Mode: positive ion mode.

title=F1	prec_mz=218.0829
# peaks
78.9953;46,81.9083;48,92.0483;41 (C6H6N+),93.0592;81,96.0065;47 (C4H2NO2+),
117.0583;342,118.9992;69,133.0463;58,140.0105;100,142.9763;46,
145.0167;43,145.0520;326,146.0579;206,147.0653;67,158.9988;44,
175.0623;77,202.9300;44,203.0565;999,204.0614;62,205.0724;102,
218.0804;667 (C12H12NO3+ precursor)
-> Ion C12H12NO3+, likely [M+H]+ of C12H11NO3; structure open. Confidence 0.71. RT = 83 s.
Structure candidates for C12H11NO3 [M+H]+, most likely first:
  COC1=C(C)C(=O)c2ccnc(C)c2C1=O 0.08
  4-methoxy-6-methyl-[1,3]dioxolo[4,5-f]isoquinoline, COc1cc2c(C)nccc2c2c1OCO2 0.05
  none of these 0.87

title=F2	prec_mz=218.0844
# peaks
89.0381;48 (C7H5+),94.9741;38,95.0077;40,99.0072;40 (C4H3O3+),104.0513;36 (C7H6N+),
117.0577;215,118.0049;40,118.0648;132 (C8H8N+),125.0465;34,126.9972;35,
133.0569;108,140.0114;40,145.0542;243,146.0606;334 (C9H8NO+),147.0648;100,
148.0092;56,159.0056;36,160.0767;42 (C10H10NO+),174.0528;55,175.0567;101,
203.0570;845,204.0603;212,205.0728;51,218.0807;999 (C12H12NO3+ precursor)
-> Best ion formula, uncertain: C12H12NO3+. Confidence 0.73. RT = 86 s.
Structure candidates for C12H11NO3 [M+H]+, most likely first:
  COc1cc(C)nc2cc3c(cc12)OCO3 (in silico) 0.05
  4-methoxy-9-methyl-[1,3]dioxolo[4,5-h]isoquinoline, COc1cc2ccnc(C)c2c2c1OCO2 0.04
  COc1c2c(cc3c(C)nccc13)OCO2 (in silico) 0.03
  none of these 0.88

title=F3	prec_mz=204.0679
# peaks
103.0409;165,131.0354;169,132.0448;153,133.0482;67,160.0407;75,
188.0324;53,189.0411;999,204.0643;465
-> Reads as calcium adduct ion (CaC10H14NO+). Confidence 0.59. RT = 104 s

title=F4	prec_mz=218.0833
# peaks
78.9955;43,97.0069;82,117.0584;321,119.0225;57,129.0689;43 (C10H9+),
141.0090;81,145.0510;147,146.0614;274 (C9H8NO+),147.0664;200,174.0572;100,
175.0652;59,181.0587;41,203.0571;999,204.0599;89,218.0809;785 (C12H12NO3+ precursor)
-> Best ion formula, uncertain: C12H12NO3+. Confidence 0.73. RT = 111 s.
Structure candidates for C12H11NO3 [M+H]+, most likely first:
  COc1cc(C)nc2cc3c(cc12)OCO3 (in silico) 0.05
  4-methoxy-9-methyl-[1,3]dioxolo[4,5-h]isoquinoline, COc1cc2ccnc(C)c2c2c1OCO2 0.04
  COc1c2c(cc3c(C)nccc13)OCO2 (in silico) 0.03
  none of these 0.88

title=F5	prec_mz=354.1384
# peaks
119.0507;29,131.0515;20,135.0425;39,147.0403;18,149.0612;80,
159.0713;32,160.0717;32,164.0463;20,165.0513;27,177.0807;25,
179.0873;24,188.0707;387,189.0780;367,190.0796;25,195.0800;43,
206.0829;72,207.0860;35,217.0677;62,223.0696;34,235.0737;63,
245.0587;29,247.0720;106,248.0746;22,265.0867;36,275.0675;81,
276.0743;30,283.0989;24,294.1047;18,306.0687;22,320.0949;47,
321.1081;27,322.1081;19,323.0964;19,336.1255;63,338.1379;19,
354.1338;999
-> Reads as calcium adduct ion (CaC17H22N4O2+). Confidence 0.62. RT = 131 s

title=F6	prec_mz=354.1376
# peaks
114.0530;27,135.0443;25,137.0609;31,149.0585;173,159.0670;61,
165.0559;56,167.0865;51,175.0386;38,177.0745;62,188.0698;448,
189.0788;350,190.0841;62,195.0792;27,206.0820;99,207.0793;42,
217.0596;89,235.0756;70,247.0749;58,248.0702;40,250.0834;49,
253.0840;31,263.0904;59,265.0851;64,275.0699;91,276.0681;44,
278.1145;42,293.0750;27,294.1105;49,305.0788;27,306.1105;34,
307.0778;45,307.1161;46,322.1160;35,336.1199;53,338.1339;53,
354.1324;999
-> Reads as calcium adduct ion (CaC17H22N4O2+). Confidence 0.62. RT = 132 s

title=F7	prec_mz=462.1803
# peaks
165.0543;118 (C9H9O3+),193.0482;149 (C10H9O4+),207.0644;128 (C11H11O4+),209.0430;50 (C10H9O5+),264.0745;49 (C9H14NO8+),
279.0619;50,281.0793;47 (C17H13O4+),282.0864;53,292.0733;54,295.0619;52,
296.1010;45 (C10H18NO9+),297.0726;50 (C17H13O5+),302.1749;84 (C18H24NO3+),307.0606;58,307.0951;75,
312.0979;44,323.0838;58,325.0692;51,334.0823;51,335.0564;60,
335.0858;60,337.0655;63,340.0936;63,350.0736;211,351.0807;55,
352.0885;56,353.0976;89,355.1156;226 (C20H19O6+),365.1022;143 (C21H17O6+),368.0913;60,
383.1113;999 (C21H19O7+),384.1164;130,401.1244;155 (C21H21O8+),402.1270;45,444.1642;101 (C23H26NO8+),
462.1769;575 (C23H28NO9+ precursor)
-> Best ion formula, uncertain: C23H28NO9+. Confidence 0.56. RT = 146 s

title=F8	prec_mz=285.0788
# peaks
130.0645;97,140.0090;41,168.0040;201,172.0770;64,173.0857;364,
179.0556;47,186.0938;277,216.0968;45,242.0530;44,269.0440;86 (C15H9O5+),
270.0522;999,271.0554;130,285.0771;367 (C16H13O5+ precursor)
-> [M+H]+ of C16H12O5; probably Genkwanin, COc1cc(O)c2c(=O)cc(-c3ccc(O)cc3)oc2c1 or a near isomer. This scan alone may not settle the call. Confidence 0.79. RT = 198 s.
Structure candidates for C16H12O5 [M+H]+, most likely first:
  Genkwanin, COc1cc(O)c2c(=O)cc(-c3ccc(O)cc3)oc2c1 0.31
  5-hydroxy-2-(3-hydroxyphenyl)-7-methoxychromen-4-one, COc1cc(O)c2c(=O)cc(-c3cccc(O)c3)oc2c1 0.08
  none of these 0.61

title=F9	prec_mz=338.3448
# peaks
81.0697;43 (C6H9+),83.0891;43,88.0769;109 (C4H10NO+),256.2634;999 (C16H34NO+),257.2667;150,
274.2749;46,298.3137;332 (C19H40NO+),316.3195;47,338.3411;753 (C22H44NO+ precursor)
-> [M+H]+ of C22H43NO; probably N-cyclohexylhexadecanamide, CCCCCCCCCCCCCCCC(=O)NC1CCCCC1 or a near isomer. Confidence 0.71. RT = 311 s.
Structure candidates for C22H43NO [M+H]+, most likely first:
  N-cyclohexylhexadecanamide, CCCCCCCCCCCCCCCC(=O)NC1CCCCC1 0.71
  none of these 0.29

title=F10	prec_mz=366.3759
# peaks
88.0773;102 (C4H10NO+),97.1001;66 (C7H13+),116.1073;59 (C6H14NO+),117.0677;48,125.0877;64,
139.9240;45,140.9247;71,147.1151;49 (C11H15+),157.9648;76,168.9965;63,
172.9539;44,230.2323;53,246.0123;62,284.2272;43,284.2957;999 (C18H38NO+),
284.8474;65,285.2910;184,292.8886;48,296.8613;56,301.9956;49,
302.8796;85,326.3383;41 (C21H44NO+),366.3712;550 (C24H48NO+ precursor)
-> [M+H]+ of C24H47NO; probably N-cyclohexyloctadecanamide, CCCCCCCCCCCCCCCCCC(=O)NC1CCCCC1 or a near isomer. This scan alone may not settle the call. Confidence 0.73. RT = 333 s.
Structure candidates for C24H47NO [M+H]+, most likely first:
  N-cyclohexyloctadecanamide, CCCCCCCCCCCCCCCCCC(=O)NC1CCCCC1 0.73
  none of these 0.27

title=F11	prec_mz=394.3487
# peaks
134.0963;536 (C9H12N+),250.1591;28,251.1664;89,252.1647;38,254.8675;25,
281.2119;32,322.2547;101 (C23H32N+),323.2527;108,391.1824;25,394.3458;999 (C28H44N+ precursor)
-> Tentatively DODPA, CC(C)(C)CC(C)(C)c1ccc(Nc2ccc(C(C)(C)CC(C)(C)C)cc2)cc1 (C28H43N, [M+H]+). Class: Benzene and substituted derivatives. This scan alone may not settle the call. Confidence 0.58. RT = 341 s.
Structure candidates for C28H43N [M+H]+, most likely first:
  DODPA, CC(C)(C)CC(C)(C)c1ccc(Nc2ccc(C(C)(C)CC(C)(C)C)cc2)cc1 0.58
  CCCCCC(C)(C)c1ccc(Nc2ccc(C(C)(C)CCCCC)cc2)cc1 0.10
  CCC(C)(C)C(C)(C)c1ccc(Nc2ccc(C(C)(C)C(C)(C)CC)cc2)cc1 0.03
  none of these 0.29

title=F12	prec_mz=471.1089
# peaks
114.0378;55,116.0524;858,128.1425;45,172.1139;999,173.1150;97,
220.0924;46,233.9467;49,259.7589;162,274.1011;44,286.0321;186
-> Reads as aluminium adduct ion (AlC17H25O12Na+). Confidence 0.61. RT = 375 s

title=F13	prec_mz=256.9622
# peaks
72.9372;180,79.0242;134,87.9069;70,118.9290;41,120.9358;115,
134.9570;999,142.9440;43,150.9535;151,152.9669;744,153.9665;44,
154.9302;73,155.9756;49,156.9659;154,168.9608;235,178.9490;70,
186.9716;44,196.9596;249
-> Reads as inorganic or metal-containing ion. Confidence 0.80. RT = 481 s

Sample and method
MS platform: Maxis II HD Bruker q-TOF
Run type: standard
Material: 9,10-dihydroxy-8,8-dimethyl-9,10-dihydropyrano[2,3-f]chromen-2-one
Data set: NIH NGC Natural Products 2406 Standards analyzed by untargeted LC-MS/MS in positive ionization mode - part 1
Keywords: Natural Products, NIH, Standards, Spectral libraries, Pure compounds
